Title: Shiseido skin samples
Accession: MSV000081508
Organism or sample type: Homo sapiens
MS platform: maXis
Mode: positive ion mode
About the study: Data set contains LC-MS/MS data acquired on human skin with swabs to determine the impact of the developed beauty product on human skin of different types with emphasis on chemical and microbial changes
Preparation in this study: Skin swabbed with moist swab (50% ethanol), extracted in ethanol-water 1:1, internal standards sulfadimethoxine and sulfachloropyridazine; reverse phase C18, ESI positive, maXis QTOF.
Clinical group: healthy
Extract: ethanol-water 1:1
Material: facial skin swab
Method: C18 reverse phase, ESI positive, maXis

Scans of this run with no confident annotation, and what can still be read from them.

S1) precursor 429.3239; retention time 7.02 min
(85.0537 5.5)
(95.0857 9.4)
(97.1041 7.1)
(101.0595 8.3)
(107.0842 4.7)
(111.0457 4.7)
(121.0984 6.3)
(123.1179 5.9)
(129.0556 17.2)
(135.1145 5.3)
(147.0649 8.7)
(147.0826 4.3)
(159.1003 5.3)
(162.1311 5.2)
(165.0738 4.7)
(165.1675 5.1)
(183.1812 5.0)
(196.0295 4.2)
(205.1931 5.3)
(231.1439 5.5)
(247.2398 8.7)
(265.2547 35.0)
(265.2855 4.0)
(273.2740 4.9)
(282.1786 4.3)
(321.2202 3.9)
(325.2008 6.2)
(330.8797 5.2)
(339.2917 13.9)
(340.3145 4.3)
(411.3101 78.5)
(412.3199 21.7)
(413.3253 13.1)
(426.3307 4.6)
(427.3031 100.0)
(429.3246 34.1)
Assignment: Ion formula probably C24H45O6+. Estimated probability 0.55.
Annotated peaks: 429.3246 C24H45O6+ precursor; 411.3101 C24H43O5+ (H2O lost); 339.2917 C21H39O3+ (C3H6O3 lost); 265.2547 C18H33O+; 247.2398 C18H31+; 205.1931 C15H25+; 159.1003 C8H15O3+; 147.0649 C6H11O4+; 129.0556 C6H9O3+; 123.1179 C9H15+; 111.0457 C6H7O2+; 107.0842 C8H11+; 101.0595 C5H9O2+; 95.0857 C7H11+

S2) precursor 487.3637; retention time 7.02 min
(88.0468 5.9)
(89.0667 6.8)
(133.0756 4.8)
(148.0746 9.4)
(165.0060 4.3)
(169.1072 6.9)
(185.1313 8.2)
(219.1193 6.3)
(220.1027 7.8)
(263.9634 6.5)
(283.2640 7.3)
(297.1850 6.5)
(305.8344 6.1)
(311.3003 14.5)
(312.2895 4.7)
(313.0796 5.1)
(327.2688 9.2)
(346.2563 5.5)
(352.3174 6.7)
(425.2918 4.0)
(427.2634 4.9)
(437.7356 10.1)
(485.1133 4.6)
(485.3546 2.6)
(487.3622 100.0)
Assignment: Ion formula probably C25H52NaO7+. Another ion of the same compound would help confirm this.

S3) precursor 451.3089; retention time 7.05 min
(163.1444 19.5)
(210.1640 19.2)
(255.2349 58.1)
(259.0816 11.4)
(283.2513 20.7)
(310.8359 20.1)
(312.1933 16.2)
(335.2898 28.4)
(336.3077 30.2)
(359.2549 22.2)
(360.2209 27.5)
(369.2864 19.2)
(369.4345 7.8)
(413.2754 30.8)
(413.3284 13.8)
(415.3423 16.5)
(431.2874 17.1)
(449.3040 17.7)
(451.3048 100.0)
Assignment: Ion formula probably C24H44NaO6+. Another ion of the same compound would help confirm this.

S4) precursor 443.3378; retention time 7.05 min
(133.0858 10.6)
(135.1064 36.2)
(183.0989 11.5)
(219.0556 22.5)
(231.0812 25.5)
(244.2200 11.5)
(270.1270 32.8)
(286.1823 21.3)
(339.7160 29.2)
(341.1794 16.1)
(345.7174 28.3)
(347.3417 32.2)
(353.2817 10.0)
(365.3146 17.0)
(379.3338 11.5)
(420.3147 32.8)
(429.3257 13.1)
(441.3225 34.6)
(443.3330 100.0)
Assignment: Ion formula probably C23H48NaO6+. Another ion of the same compound would help confirm this. Some main peaks are unassigned, so the spectrum may be mixed.

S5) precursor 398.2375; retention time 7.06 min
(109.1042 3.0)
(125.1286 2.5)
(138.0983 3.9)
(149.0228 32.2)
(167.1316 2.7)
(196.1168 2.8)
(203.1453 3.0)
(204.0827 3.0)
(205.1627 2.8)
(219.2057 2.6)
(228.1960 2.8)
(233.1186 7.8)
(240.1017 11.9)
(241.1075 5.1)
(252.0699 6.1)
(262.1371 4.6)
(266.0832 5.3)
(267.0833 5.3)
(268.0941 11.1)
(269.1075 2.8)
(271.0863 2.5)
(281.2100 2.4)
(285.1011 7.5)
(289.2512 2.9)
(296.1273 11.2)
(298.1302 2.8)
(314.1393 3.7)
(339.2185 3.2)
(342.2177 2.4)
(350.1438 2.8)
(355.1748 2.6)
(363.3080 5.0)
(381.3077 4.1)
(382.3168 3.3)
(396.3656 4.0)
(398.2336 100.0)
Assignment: Tentatively Diethylamino hydroxybenzoyl hexyl benzoate, CCCCCCOC(=O)c1ccccc1C(=O)c1ccc(N(CC)CC)cc1O (C24H31NO4, [M+H]+). A better scan would help confirm this. Estimated probability 0.52.
Annotated peaks: 398.2336 C24H32NO4+ precursor; 314.1393 C18H20NO4+ (C6H12 lost); 296.1273 C18H18NO3+; 268.0941 C16H14NO3+; 240.1017 C15H14NO2+; 233.1186 C14H17O3+; 228.1960 C13H26NO2+; 204.0827 C15H10N+; 203.1453 C14H19O+; 149.0228 C8H5O3+
Chance of each structure for C24H31NO4 [M+H]+: Diethylamino hydroxybenzoyl hexyl benzoate, CCCCCCOC(=O)c1ccccc1C(=O)c1ccc(N(CC)CC)cc1O, p=0.52; 2-[4-[ethyl(octyl)amino]-2-hydroxybenzoyl]benzoic acid, CCCCCCCCN(CC)c1ccc(C(=O)c2ccccc2C(=O)O)c(O)c1, p=0.05; hexyl 2-[5-(diethylamino)-2-hydroxybenzoyl]benzoate, CCCCCCOC(=O)c1ccccc1C(=O)c1cc(N(CC)CC)ccc1O, p=0.03; CCN(CC)c1ccc(C(=O)c2ccccc2C(=O)OCC(C)(C)CC)c(O)c1, p=0.03; hexan-2-yl 2-[4-(diethylamino)-2-hydroxybenzoyl]benzoate, CCCCC(C)OC(=O)c1ccccc1C(=O)c1ccc(N(CC)CC)cc1O, p=0.03; none of these, p=0.34

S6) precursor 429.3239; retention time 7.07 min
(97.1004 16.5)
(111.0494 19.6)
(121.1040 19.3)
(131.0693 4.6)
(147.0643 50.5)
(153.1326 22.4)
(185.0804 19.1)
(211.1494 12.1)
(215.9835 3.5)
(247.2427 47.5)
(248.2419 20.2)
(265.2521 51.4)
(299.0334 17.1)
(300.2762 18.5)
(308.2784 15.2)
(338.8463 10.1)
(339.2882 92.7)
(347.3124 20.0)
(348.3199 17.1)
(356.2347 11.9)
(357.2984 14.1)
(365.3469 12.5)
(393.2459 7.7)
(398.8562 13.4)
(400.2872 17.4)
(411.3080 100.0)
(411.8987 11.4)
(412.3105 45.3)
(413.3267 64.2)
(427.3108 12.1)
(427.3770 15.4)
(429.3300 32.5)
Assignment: Ion formula probably C24H45O6+. Estimated probability 0.73.
Annotated peaks: 411.3080 C24H43O5+ (H2O lost); 357.2984 C21H41O4+ (C3H4O2 lost); 347.3124 C20H43O4+ (C4H2O2 lost); 339.2882 C21H39O3+ (C3H6O3 lost); 265.2521 C18H33O+; 247.2427 C18H31+; 211.1494 C16H19+; 185.0804 C9H13O4+; 147.0643 C6H11O4+; 131.0693 C6H11O3+; 97.1004 C7H13+

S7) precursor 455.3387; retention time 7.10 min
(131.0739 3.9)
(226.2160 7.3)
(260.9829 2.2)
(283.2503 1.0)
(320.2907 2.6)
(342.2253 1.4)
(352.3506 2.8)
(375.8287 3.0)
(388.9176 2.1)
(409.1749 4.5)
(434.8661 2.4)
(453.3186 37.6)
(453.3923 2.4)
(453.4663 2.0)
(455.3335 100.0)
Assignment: Ion formula probably C24H48NaO6+. Another ion of the same compound would help confirm this.

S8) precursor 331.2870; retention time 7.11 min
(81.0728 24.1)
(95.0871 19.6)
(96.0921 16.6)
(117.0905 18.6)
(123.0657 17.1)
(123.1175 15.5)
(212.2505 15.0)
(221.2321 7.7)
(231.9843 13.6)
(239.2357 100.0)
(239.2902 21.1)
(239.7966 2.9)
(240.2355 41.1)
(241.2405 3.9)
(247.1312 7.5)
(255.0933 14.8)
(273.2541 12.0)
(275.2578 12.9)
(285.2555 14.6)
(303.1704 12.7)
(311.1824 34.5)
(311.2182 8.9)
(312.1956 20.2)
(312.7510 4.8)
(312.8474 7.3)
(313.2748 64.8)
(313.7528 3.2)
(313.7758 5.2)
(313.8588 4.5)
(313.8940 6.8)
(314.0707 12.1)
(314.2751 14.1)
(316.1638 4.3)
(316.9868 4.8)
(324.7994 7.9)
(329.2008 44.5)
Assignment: Ion formula probably C19H39O4+. Estimated probability 0.57.
Annotated peaks: 313.2748 C19H37O3+ (H2O lost); 275.2578 C16H35O3+ (C3H4O lost); 239.2357 C16H31O+ (C3H8O3 lost); 123.1175 C9H15+; 123.0657 C4H11O4+; 117.0905 C6H13O2+; 95.0871 C7H11+

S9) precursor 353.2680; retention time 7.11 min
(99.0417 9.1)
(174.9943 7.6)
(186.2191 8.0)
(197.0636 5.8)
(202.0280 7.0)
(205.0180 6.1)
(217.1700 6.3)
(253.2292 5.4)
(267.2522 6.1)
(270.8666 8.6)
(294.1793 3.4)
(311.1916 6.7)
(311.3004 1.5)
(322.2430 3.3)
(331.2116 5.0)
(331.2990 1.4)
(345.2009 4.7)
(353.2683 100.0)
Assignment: Ion formula C19H38NaO4+; adduct and structure open. Another ion of the same compound would help confirm this.

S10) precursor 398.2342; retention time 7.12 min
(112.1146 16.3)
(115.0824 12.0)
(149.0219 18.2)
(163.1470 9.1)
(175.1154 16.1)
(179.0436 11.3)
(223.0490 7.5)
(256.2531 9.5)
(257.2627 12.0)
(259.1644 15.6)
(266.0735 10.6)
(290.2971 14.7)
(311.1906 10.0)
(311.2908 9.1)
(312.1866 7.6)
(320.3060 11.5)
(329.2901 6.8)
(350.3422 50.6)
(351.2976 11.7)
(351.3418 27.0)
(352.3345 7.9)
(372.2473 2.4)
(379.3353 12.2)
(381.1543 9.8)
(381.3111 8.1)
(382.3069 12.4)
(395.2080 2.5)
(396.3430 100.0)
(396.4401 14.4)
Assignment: Ion formula C24H32NO4+; adduct and structure open. A better scan would help confirm this. Some main peaks are unassigned, so the spectrum may be mixed.

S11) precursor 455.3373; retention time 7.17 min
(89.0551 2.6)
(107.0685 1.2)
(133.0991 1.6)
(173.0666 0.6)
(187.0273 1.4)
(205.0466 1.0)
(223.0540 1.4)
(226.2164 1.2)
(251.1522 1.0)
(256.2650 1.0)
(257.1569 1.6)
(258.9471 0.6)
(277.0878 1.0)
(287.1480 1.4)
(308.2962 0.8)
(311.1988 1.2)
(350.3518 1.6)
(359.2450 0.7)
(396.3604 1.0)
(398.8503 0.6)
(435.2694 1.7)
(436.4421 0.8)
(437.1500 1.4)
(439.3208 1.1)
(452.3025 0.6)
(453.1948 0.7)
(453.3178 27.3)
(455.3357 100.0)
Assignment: Ion formula probably C24H48NaO6+. Another ion of the same compound would help confirm this.

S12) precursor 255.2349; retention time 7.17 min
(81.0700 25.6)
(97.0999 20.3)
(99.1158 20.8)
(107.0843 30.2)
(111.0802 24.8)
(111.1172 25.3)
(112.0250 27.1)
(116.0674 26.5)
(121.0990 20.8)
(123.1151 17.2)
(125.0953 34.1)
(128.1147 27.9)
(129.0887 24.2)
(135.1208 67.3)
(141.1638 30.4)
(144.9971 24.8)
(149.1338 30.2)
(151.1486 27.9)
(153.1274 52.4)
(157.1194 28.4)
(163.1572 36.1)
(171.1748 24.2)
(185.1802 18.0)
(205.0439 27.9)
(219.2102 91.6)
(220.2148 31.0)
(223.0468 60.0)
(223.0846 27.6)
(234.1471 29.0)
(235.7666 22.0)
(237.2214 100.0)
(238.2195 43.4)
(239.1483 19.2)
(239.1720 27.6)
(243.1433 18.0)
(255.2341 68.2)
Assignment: Ion formula C16H31O2+; adduct and structure open. A better scan would help confirm this. Some main peaks are unassigned, so the spectrum may be mixed.

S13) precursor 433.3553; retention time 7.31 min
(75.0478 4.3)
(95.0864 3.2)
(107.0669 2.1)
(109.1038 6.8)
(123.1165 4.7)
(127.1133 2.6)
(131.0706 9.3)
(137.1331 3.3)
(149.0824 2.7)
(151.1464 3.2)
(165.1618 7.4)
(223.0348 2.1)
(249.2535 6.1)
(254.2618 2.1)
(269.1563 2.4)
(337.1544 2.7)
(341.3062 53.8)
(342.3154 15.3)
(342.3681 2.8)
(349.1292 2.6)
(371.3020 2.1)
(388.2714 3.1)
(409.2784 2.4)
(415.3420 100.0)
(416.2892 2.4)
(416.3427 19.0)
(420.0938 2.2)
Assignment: [M+H]+ of C24H48O6; a weak lead is 3-(2,3-Dihydroxypropoxy)-2-hydroxypropyl stearate, CCCCCCCCCCCCCCCCCC(=O)OCC(O)COCC(O)CO or something close to it. Estimated probability 0.52.
Annotated peaks: 415.3420 C24H47O5+ (H2O lost); 341.3062 C21H41O3+ (C3H8O3 lost); 131.0706 C6H11O3+; 123.1165 C9H15+
Chance of each structure for C24H48O6 [M+H]+: 3-(2,3-Dihydroxypropoxy)-2-hydroxypropyl stearate, CCCCCCCCCCCCCCCCCC(=O)OCC(O)COCC(O)CO, p=0.34; CC(C)CCCCCCCCCCCCCCC(=O)OCC(O)COCC(O)CO, p=0.11; [2-(2,3-dihydroxypropoxy)-3-hydroxypropyl] octadecanoate, CCCCCCCCCCCCCCCCCC(=O)OCC(CO)OCC(O)CO, p=0.03; none of these, p=0.52

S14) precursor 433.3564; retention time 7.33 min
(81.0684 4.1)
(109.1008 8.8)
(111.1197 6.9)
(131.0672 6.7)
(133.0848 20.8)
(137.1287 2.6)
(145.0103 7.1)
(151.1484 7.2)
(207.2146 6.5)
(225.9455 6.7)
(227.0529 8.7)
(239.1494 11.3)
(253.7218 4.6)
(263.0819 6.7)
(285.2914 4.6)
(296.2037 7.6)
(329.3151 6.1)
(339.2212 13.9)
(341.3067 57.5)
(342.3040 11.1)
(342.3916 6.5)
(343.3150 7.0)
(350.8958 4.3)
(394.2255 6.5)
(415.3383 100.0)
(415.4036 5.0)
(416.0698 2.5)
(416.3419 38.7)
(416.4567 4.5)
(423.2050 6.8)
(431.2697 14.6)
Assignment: [M+H]+ of C24H48O6; a weak lead is 3-(2,3-Dihydroxypropoxy)-2-hydroxypropyl stearate, CCCCCCCCCCCCCCCCCC(=O)OCC(O)COCC(O)CO or something close to it. Estimated probability 0.59.
Annotated peaks: 415.3383 C24H47O5+ (H2O lost); 341.3067 C21H41O3+ (C3H8O3 lost); 239.1494 C10H23O6+; 151.1484 C11H19+; 109.1008 C8H13+; 81.0684 C6H9+
Chance of each structure for C24H48O6 [M+H]+: 3-(2,3-Dihydroxypropoxy)-2-hydroxypropyl stearate, CCCCCCCCCCCCCCCCCC(=O)OCC(O)COCC(O)CO, p=0.59; none of these, p=0.41

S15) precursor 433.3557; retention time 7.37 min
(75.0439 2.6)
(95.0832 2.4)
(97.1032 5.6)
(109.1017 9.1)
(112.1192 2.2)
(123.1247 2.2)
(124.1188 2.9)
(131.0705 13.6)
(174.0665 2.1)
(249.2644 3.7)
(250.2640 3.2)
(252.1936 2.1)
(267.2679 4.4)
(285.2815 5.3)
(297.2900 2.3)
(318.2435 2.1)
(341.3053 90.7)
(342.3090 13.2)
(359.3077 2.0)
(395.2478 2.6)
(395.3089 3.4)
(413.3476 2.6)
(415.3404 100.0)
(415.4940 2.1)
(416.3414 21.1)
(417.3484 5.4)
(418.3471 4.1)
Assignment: [M+H]+ of C24H48O6; a weak lead is 3-(2,3-Dihydroxypropoxy)-2-hydroxypropyl stearate, CCCCCCCCCCCCCCCCCC(=O)OCC(O)COCC(O)CO or something close to it. Likely class: Glycerolipids. Estimated probability 0.52.
Annotated peaks: 415.3404 C24H47O5+ (H2O lost); 341.3053 C21H41O3+ (C3H8O3 lost); 285.2815 C18H37O2+; 267.2679 C18H35O+; 131.0705 C6H11O3+; 109.1017 C8H13+
Chance of each structure for C24H48O6 [M+H]+: 3-(2,3-Dihydroxypropoxy)-2-hydroxypropyl stearate, CCCCCCCCCCCCCCCCCC(=O)OCC(O)COCC(O)CO, p=0.34; CC(C)CCCCCCCCCCCCCCC(=O)OCC(O)COCC(O)CO, p=0.11; [2-(2,3-dihydroxypropoxy)-3-hydroxypropyl] octadecanoate, CCCCCCCCCCCCCCCCCC(=O)OCC(CO)OCC(O)CO, p=0.03; none of these, p=0.52

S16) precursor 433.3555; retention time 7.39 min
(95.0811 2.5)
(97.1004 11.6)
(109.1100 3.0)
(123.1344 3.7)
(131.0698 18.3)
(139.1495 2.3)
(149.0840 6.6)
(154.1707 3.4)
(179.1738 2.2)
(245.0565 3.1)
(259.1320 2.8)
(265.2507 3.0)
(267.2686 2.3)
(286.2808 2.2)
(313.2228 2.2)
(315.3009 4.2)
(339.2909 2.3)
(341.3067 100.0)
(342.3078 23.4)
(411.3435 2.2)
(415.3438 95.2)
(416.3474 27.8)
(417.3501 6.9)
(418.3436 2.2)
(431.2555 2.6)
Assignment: Ion formula probably C24H49O6+. A better scan would help confirm this. Estimated probability 0.73.
Annotated peaks: 415.3438 C24H47O5+ (H2O lost); 341.3067 C21H41O3+ (C3H8O3 lost); 131.0698 C6H11O3+; 97.1004 C7H13+
Chance of each structure for C24H48O6 [M+H]+: 3-(2,3-Dihydroxypropoxy)-2-hydroxypropyl stearate, CCCCCCCCCCCCCCCCCC(=O)OCC(O)COCC(O)CO, p=0.30; CC(C)CCCCCCCCCCCCCCC(=O)OCC(O)COCC(O)CO, p=0.05; none of these, p=0.65
